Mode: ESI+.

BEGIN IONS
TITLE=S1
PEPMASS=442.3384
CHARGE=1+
115.0765 7
117.0911 100 C6H13O2+
118.0955 7
133.0663 8
136.0632 9
175.1330 38 C9H19O3+
233.1786 12 C15H23NO+•
425.3089 13
END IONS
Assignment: [M+NH4]+ of C21H44O8; a weak lead is PPG (7), CC(O)COC(C)COC(C)COC(C)COC(C)COC(C)COC(C)CO or something close to it. This ion alone may not settle the call. (p = 0.56). RT 211 s.

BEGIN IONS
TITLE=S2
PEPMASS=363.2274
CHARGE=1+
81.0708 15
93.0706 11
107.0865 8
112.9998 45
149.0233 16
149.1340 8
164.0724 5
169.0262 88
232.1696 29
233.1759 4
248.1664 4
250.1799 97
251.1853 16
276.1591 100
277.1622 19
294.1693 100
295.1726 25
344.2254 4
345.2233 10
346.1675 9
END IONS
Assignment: By mass alone: 93.0706 C7H9+. Formula candidates: C20H31N2O4+ (46% of fragment height). RT 211 s.

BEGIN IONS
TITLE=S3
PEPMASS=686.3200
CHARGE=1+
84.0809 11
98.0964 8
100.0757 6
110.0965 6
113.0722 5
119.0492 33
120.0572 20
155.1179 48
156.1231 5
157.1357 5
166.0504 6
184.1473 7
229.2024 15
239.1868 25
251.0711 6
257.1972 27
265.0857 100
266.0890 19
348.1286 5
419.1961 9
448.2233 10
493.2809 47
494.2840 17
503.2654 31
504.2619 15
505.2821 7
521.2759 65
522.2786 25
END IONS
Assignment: By mass alone: 155.1179 C8H15N2O+, 110.0965 C7H12N+, 100.0757 C5H10NO+, 98.0964 C6H12N+, 84.0809 C5H10N+. Formula candidates: C38H48N5O3S2+ (97% of fragment height). RT 212 s.

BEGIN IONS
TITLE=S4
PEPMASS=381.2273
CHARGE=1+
76.0188 1
79.0548 1 C6H7+
80.9487 1
81.0708 6 C6H9+
83.0862 2 C6H11+
84.0451 1
91.0549 1 C7H7+
93.0709 5 C7H9+
95.0864 2 C7H11+
97.0652 1 C6H9O+
105.0707 1 C8H9+
106.9007 1
107.0864 4 C8H11+
109.1020 2 C8H13+
121.1025 2
149.1347 4
159.1177 2 C12H15+
169.0282 1
173.8404 1
188.0727 1
195.1389 1 C12H19O2+
269.1747 13 C15H25O4+
270.1830 1
381.2251 100 precursor
END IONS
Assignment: Tentative composition C21H33O6+. This scan alone may not settle the call. (p = 0.73). RT 212 s.

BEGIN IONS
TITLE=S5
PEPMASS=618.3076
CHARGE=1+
81.0705 5 C6H9+
95.0500 9 C6H7O+
114.0380 7 C5H8NS+
136.0632 5
145.0625 5
147.1178 5 C11H15+
162.0242 14 C8H6N2S+•
163.1138 9
179.0506 5
216.0565 18
223.1365 12 C10H23O3S+
231.0435 16
275.2042 13 C15H31O2S+
285.1263 31
293.2110 32 C18H29O3+
294.2168 5
332.2086 8 C16H30NO6+
333.1926 4 C16H29O7+
350.2142 22 C20H32NO2S+
351.2044 5
368.2325 11
407.2448 9
453.2422 100 C23H37N2O5S+
454.2443 34
455.2504 4
471.2517 29 C23H39N2O6S+
472.2638 10
END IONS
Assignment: Tentative composition C28H48N3O10S+. This scan alone may not settle the call. (p = 0.60). RT 212 s.

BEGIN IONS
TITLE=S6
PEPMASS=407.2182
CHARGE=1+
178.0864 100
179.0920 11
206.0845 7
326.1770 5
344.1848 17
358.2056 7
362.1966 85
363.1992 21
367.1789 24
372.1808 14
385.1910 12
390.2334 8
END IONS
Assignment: Mass differences fit H2O + NH3 to 372.1808, CH3NO to 362.1966. RT 212 s.

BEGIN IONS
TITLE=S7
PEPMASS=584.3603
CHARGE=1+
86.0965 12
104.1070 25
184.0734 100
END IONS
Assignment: By mass alone: 104.1070 C5H14NO+, 86.0965 C5H12N+. RT 212 s.

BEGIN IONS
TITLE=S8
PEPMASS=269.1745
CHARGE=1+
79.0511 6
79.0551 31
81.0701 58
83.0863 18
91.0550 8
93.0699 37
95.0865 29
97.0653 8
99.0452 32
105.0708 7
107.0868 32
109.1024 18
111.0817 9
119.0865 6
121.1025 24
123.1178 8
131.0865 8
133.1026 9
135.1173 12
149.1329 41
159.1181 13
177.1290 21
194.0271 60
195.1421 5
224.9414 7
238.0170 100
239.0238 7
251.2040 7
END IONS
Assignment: Composition C15H25O4+; not identified further. This scan alone may not settle the call. RT 213 s.

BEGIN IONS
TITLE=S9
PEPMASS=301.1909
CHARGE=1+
137.0233 2
153.0202 2
157.0783 3
158.0840 4 C10H10N2+•
165.0203 2
183.0314 2
201.0572 1
229.0497 3
257.0439 2
269.1647 27 C17H21N2O+ (CH4O lost)
270.1679 5
271.1474 2
285.0392 2
301.1905 100 precursor
END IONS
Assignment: Tentative composition C18H25N2O2+. (p = 0.57). RT 213 s.

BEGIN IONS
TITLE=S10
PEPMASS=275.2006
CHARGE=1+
79.0544 9 C6H7+
81.0700 16 C6H9+
91.0544 19 C7H7+
93.0699 10 C7H9+
95.0856 11 C7H11+
105.0700 28 C8H9+
107.0856 13 C8H11+
109.1024 5
119.0857 26 C9H11+
121.1013 9 C9H13+
131.0855 10 C10H11+
133.1012 33 C10H13+
134.1060 5
145.1013 12 C11H13+
147.1169 18 C11H15+
149.0981 6
159.1171 11 C12H15+
161.1330 8 C12H17+
173.1350 5
186.9706 9
210.9537 7
230.1176 34
231.1213 8
239.1836 6
248.1317 5
257.1898 8 C18H25O+ (H2O lost)
258.1122 19
275.2003 100 precursor
END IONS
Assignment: Composition C18H27O2+; not identified further. (p = 1.00). RT 213 s.

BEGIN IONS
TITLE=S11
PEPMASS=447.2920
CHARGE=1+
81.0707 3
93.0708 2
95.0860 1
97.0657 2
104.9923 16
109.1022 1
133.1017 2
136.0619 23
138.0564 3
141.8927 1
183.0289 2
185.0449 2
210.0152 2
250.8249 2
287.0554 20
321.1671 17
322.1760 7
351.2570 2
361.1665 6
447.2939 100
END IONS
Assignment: Composition C21H44NaO8+; not identified further. This ion alone may not settle the call. RT 213 s.

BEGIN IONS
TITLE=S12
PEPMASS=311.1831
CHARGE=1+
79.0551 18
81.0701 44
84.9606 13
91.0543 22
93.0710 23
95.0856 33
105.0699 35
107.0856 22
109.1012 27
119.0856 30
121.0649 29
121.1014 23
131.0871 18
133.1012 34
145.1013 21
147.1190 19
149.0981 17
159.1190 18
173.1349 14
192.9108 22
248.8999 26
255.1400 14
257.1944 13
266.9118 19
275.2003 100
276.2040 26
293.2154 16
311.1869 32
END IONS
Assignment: By mass alone: 145.1013 C11H13+, 133.1012 C10H13+, 121.1014 C9H13+, 119.0856 C9H11+, 109.1012 C8H13+, 107.0856 C8H11+, 105.0699 C8H9+, 95.0856 C7H11+, 91.0543 C7H7+, 81.0701 C6H9+, 79.0551 C6H7+. RT 213 s.

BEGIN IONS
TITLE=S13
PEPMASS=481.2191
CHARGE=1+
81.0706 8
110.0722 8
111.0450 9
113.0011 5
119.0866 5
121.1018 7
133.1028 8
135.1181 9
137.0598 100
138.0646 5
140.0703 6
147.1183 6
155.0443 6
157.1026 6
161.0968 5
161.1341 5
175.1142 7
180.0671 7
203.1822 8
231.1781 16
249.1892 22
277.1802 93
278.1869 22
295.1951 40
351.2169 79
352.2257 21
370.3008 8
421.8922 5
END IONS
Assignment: By mass alone: 121.1018 C9H13+, 81.0706 C6H9+. RT 214 s.

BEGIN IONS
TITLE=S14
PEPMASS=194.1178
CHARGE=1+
95.0492 7 C6H7O+ (C5H9NO lost)
107.0490 4 C7H7O+ (C4H9NO lost)
110.0601 13 C6H8NO+ (C5H8O lost)
113.9637 20
122.0601 6 C7H8NO+ (C4H8O lost)
123.0441 5 C7H7O2+ (C4H9N lost)
131.9743 10
135.0441 55 C8H7O2+ (C3H9N lost)
136.0475 4
137.0469 5
139.0629 5
140.0707 7 C7H10NO2+ (C4H6 lost)
149.0473 3
150.0551 58 C8H8NO2+ (C3H8 lost)
164.0706 3 C9H10NO2+ (C2H6 lost)
166.0500 14
178.0499 79
194.1176 100 precursor
END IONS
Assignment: Ion C11H16NO2+, likely [M+H]+ of C11H15NO2; structure open. (p = 0.72). RT 216 s.

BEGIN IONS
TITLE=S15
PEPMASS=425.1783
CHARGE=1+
81.0707 9 C6H9+
84.0449 8
90.9773 7
116.0656 5
130.0507 9
166.0514 6
194.0471 5
201.0397 5 C8H9O6+
230.1367 5
232.9321 29
238.2696 5
243.0510 21 C10H11O7+
245.0657 7 C10H13O7+
250.9404 13
261.0904 8
287.0368 100 C9H12NaO9+
288.0436 7
289.0525 100 C9H14NaO9+
290.0591 8
367.1847 7
408.1520 10
425.1762 65 precursor
END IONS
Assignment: Ion C19H30NaO9+, likely [M+Na]+ of C19H30O9; structure open. This scan alone may not settle the call. (p = 0.91). RT 216 s.
Structure candidates for C19H30O9 [M+Na]+, most likely first: C=CC(C)(CCC=C(C)C)OC1OC(COC(=O)CC(=O)O)C(O)C(O)C1O: 0.44; CC(C)=CCCC(C)=CCOC1OC(COC(=O)CC(=O)O)C(O)C(O)C1O: 0.16; none of these: 0.40

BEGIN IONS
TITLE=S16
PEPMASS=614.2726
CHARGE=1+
81.0709 17 C6H9+
99.0555 33 C4H7N2O+
130.0499 40 C5H8NO3+
131.0452 26 C4H7N2O3+
145.0628 89 C8H7N3+•
155.0839 22
162.0242 25 C8H6N2S+•
166.0521 24 C11H6N2+•
177.0330 75
179.0509 22 C8H9N3S+•
181.0607 100 C8H9N2O3+
199.0745 20
231.0476 23 C13H11O2S+
233.0632 22 C13H13O2S+
256.0974 41
258.0804 24 C11H16NO4S+
274.1083 23 C15H16NO4+
289.1849 22 C18H27NS+•
306.0746 26 C10H16N3O6S+
322.0708 33
346.1911 17
364.2018 21
381.1551 21 C19H25O8+
449.2107 87 C23H33N2O5S+
450.2218 23
451.2338 19 C24H35O8+
467.2190 70
469.2346 32
END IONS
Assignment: Tentative composition C28H44N3O10S+. This scan alone may not settle the call. (p = 0.67). RT 216 s.

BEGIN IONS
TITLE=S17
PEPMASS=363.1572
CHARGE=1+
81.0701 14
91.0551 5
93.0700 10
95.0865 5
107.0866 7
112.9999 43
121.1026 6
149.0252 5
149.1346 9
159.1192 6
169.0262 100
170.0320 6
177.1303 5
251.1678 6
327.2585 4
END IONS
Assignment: By mass alone: 93.0700 C7H9+, 81.0701 C6H9+. RT 217 s.

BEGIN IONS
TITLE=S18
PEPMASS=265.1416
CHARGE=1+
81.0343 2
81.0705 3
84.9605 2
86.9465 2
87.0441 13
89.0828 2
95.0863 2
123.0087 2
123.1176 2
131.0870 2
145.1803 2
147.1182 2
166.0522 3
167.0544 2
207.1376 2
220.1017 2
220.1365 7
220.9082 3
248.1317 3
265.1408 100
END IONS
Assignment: Composition C13H22NaO4+; not identified further. This ion alone may not settle the call. RT 217 s.

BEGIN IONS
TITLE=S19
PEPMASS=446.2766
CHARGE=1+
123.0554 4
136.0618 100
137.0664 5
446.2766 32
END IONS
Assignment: Formula candidates: C23H36N5O4+ (100% of fragment height). The first would be C23H35N5O4 as [M+H]+. Assuming C23H36N5O4+: fragment formulas: 136.0618 C5H6N5+, 123.0554 C6H7N2O+. RT 218 s.

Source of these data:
Organism or sample type: Zea mays
Instrument: Q-Exactive
Preparation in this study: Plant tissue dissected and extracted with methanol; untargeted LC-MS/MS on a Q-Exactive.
Material: corn plant tissue
Extract: methanol
Treatment: untreated control
Dataset: Corn-Bacillus Interaction V
Keywords: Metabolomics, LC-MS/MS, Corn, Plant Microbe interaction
